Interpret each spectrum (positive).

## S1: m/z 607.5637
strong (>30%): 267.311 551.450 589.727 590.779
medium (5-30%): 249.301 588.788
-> The ion is C39H75O4+. A better scan would help confirm this. tR 3970 s.

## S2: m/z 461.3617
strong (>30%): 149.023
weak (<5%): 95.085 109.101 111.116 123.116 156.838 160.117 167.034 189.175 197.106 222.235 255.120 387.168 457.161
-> [M+H]+ of C29H48O4; a weak lead is 1-O-decyl 2-O-(9-methyldecyl) benzene-1,2-dicarboxylate, CCCCCCCCCCOC(=O)c1ccccc1C(=O)OCCCCCCCCC(C)C or something close to it. Likely class: Benzene and substituted derivatives. Estimated probability 0.51. tR 4067 s.
Possible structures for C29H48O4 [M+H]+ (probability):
- 1-O-decyl 2-O-undecyl benzene-1,2-dicarboxylate, CCCCCCCCCCCOC(=O)c1ccccc1C(=O)OCCCCCCCCCC: 0.25
- CCCCCCCCCCCCCCOC(=O)c1ccccc1C(=O)OC(C(C)C)C(C)C: 0.04
- 2-O-heptan-2-yl 1-O-tetradecyl benzene-1,2-dicarboxylate, CCCCCCCCCCCCCCOC(=O)c1ccccc1C(=O)OC(C)CCCCC: 0.03
- 1-O-decyl 2-O-(9-methyldecyl) benzene-1,2-dicarboxylate, CCCCCCCCCCOC(=O)c1ccccc1C(=O)OCCCCCCCCC(C)C: 0.03
- something else: 0.65

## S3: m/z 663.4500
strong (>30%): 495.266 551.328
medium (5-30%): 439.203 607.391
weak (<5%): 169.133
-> Peaks explained: 607.391 C38H56O4P+, 551.328 C34H48O4P+, 495.266 C30H40O4P+, 439.203 C26H32O4P+. [M+H]+ of C42H63O4P, probably Tris(2,4-di-tert-butylphenyl)phosphate, CC(C)(C)c1ccc(OP(=O)(Oc2ccc(C(C)(C)C)cc2C(C)(C)C)Oc2ccc(C(C)(C)C)cc2C(C)(C)C)c(C(C)(C)C)c1. Likely class: Organic phosphoric acids and derivatives. Estimated probability 0.80. tR 3992 s.
Possible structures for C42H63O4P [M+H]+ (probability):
- Tris(2,4-di-tert-butylphenyl)phosphate, CC(C)(C)c1ccc(OP(=O)(Oc2ccc(C(C)(C)C)cc2C(C)(C)C)Oc2ccc(C(C)(C)C)cc2C(C)(C)C)c(C(C)(C)C)c1: 0.80
- tris(3,5-ditert-butylphenyl) phosphate, CC(C)(C)c1cc(OP(=O)(Oc2cc(C(C)(C)C)cc(C(C)(C)C)c2)Oc2cc(C(C)(C)C)cc(C(C)(C)C)c2)cc(C(C)(C)C)c1: 0.04
- something else: 0.16

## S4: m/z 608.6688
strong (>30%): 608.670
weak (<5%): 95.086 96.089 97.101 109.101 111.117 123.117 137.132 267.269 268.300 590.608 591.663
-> Tentative composition C41H86NO+. Estimated probability 0.76. tR 3966 s.
Possible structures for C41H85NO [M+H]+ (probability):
- NCCCCCCCCCCCCCCCCCCCCCCCCCCCCCCCCCCCCCCCCCO (in silico): 0.15
- something else: 0.85

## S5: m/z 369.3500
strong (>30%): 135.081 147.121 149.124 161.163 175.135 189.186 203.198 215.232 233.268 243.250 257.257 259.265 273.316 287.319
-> The ion is C27H45+. A better scan would help confirm this. Some main peaks are unassigned, so the spectrum may be mixed. tR 4009 s.

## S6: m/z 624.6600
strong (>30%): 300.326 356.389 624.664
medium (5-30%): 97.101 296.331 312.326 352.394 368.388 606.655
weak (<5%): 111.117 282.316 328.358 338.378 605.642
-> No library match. Candidate ion formulas, none certain: C41H86NO2+ (86% of fragment height). By mass alone: 111.117 C8H15+, 97.101 C7H13+. tR 3949 s.

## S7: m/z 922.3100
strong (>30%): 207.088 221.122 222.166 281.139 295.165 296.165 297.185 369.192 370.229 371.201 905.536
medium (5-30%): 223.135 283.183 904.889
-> Likely siloxane background ion. A better scan would help confirm this. Estimated probability 0.93. tR 4045 s.

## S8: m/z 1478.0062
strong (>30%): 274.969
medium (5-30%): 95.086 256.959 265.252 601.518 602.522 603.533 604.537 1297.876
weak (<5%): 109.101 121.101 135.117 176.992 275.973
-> Tentatively the lipid CL 72:5 (C81H148O17P2, [M+Na]+). Estimated probability 0.57. tR 3993 s.

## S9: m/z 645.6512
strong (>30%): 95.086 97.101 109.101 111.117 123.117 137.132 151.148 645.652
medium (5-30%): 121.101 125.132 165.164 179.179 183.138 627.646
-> Main product ions: 137.132 C10H17+, 123.117 C9H15+, 111.117 C8H15+, 109.101 C8H13+, 97.101 C7H13+, 95.086 C7H11+. Tentative composition C44H85O2+. Estimated probability 0.64. tR 4038 s.

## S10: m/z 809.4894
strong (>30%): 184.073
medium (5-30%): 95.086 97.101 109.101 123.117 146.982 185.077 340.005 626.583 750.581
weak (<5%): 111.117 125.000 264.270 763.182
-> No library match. Formula: undetermined. By mass alone: 109.101 C8H13+, 97.101 C7H13+, 95.086 C7H11+. tR 4040 s.

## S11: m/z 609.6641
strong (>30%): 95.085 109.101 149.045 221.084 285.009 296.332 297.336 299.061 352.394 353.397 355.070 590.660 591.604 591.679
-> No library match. Formula: undetermined. By mass alone: 109.101 C8H13+, 95.085 C7H11+. tR 4051 s.

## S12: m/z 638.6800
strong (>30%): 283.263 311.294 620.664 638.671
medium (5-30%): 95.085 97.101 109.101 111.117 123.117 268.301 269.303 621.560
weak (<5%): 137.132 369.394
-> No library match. Formula: undetermined. By mass alone: 111.117 C8H15+, 97.101 C7H13+, 95.085 C7H11+. tR 4014 s.

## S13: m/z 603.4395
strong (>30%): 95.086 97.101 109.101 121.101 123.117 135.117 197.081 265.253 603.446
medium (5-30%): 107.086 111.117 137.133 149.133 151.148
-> Assigned ions: 197.081 C10H13O4+, 123.117 C9H15+, 109.101 C8H13+, 95.086 C7H11+. Tentative composition C40H59O4+. Estimated probability 0.59. tR 4054 s.

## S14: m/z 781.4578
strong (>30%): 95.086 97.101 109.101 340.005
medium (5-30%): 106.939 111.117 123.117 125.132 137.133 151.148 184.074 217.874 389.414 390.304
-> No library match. Formula: undetermined. By mass alone: 109.101 C8H13+, 97.101 C7H13+, 95.086 C7H11+. tR 3950 s.

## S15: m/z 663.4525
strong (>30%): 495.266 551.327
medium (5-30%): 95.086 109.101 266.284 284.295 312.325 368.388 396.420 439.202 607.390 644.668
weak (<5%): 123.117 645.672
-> Peaks explained: 607.390 C38H56O4P+, 551.327 C34H48O4P+, 495.266 C30H40O4P+. [M+H]+ of C42H63O4P, probably Tris(2,4-di-tert-butylphenyl)phosphate, CC(C)(C)c1ccc(OP(=O)(Oc2ccc(C(C)(C)C)cc2C(C)(C)C)Oc2ccc(C(C)(C)C)cc2C(C)(C)C)c(C(C)(C)C)c1. Likely class: Organic phosphoric acids and derivatives. Estimated probability 0.77. tR 4054 s.
Possible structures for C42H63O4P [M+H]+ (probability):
- Tris(2,4-di-tert-butylphenyl)phosphate, CC(C)(C)c1ccc(OP(=O)(Oc2ccc(C(C)(C)C)cc2C(C)(C)C)Oc2ccc(C(C)(C)C)cc2C(C)(C)C)c(C(C)(C)C)c1: 0.77
- tris(3,5-ditert-butylphenyl) phosphate, CC(C)(C)c1cc(OP(=O)(Oc2cc(C(C)(C)C)cc(C(C)(C)C)c2)Oc2cc(C(C)(C)C)cc(C(C)(C)C)c2)cc(C(C)(C)C)c1: 0.04
- something else: 0.19

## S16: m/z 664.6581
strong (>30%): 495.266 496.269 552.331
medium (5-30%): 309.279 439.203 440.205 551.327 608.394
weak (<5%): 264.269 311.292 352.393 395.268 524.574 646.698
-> Tentative composition C43H86NO3+. Some main peaks are unassigned, so the spectrum may be mixed. tR 3987 s.

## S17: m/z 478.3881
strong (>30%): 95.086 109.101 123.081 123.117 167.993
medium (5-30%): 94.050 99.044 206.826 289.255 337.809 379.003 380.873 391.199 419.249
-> Tentative composition C29H52NO4+. tR 4005 s.

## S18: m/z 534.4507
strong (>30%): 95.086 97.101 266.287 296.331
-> Main product ions: 296.331 C20H42N+, 97.101 C7H13+. Tentative composition C33H60NO4+. Estimated probability 0.81. tR 4066 s.

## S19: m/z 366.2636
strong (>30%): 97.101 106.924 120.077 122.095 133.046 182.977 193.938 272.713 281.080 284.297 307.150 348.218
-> Tentative composition C21H36NO4+. tR 4012 s.

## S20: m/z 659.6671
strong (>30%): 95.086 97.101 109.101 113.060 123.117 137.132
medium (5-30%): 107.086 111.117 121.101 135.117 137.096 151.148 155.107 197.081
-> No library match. Candidate ion formulas, none certain: C45H87O2+ (92% of fragment height). By mass alone: 123.117 C9H15+, 109.101 C8H13+, 95.086 C7H11+. tR 4063 s.

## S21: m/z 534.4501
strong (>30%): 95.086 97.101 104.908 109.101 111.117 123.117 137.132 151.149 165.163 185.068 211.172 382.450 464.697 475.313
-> Tentative composition C33H60NO4+. A better scan would help confirm this. Estimated probability 0.69. tR 4003 s.

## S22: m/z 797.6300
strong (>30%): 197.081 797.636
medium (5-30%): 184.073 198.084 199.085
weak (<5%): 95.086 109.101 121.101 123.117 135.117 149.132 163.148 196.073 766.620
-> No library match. Formula: undetermined. By mass alone: 123.117 C9H15+, 109.101 C8H13+. tR 4049 s.

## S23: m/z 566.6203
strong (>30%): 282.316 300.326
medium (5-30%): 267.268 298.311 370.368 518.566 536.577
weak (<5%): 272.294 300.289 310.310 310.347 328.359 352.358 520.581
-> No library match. Candidate ion formulas, none certain: C38H80NO+ (85% of fragment height). tR 4059 s.

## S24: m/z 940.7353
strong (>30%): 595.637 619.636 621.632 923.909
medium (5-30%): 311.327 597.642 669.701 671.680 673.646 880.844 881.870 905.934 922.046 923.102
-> Fragments: 621.632 C45H81+, 619.636 C42H83O2+, 595.637 C40H83O2+. Tentative composition C61H98NO6+. tR 4063 s.

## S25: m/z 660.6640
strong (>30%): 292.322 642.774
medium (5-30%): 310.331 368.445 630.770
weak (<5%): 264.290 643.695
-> The ion is C44H86NO2+. A better scan would help confirm this. Some main peaks are unassigned, so the spectrum may be mixed. tR 4021 s.

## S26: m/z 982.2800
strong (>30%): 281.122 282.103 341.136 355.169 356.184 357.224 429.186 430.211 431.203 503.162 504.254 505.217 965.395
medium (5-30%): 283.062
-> Tentative composition C43H52NO25+. Estimated probability 0.58. tR 4042 s.

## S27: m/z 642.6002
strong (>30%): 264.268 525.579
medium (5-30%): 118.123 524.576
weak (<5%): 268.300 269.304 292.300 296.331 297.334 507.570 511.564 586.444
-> Tentative composition C39H80NO5+. A better scan would help confirm this. tR 4038 s.

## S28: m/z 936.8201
strong (>30%): 95.086 109.101 123.117 184.073 245.226 263.237 341.305 603.533 617.514 621.544 635.523
medium (5-30%): 121.101 337.274 495.404
-> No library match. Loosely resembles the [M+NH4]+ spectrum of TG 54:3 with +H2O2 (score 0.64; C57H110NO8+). Formula: undetermined. By mass alone: 123.117 C9H15+, 109.101 C8H13+, 95.086 C7H11+. tR 3999 s.

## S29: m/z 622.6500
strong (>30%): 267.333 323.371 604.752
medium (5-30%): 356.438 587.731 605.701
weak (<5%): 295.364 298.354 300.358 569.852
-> The ion is C41H84NO2+. A better scan would help confirm this. tR 3985 s.

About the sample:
Organism: Mus musculus; MERS coronavirus
Acquired on: LTQ Orbitrap Velos
This injection: dose: 5x10^6 pfu; time: day 7; material: lung; strain: C57BL/6J-hDPP4; method: lipidomics LC-MS/MS positive mode, LTQ Orbitrap Velos, HSS T3; treatment: icMERS-CoV MA1 infection, 5x10^6 pfu
Study: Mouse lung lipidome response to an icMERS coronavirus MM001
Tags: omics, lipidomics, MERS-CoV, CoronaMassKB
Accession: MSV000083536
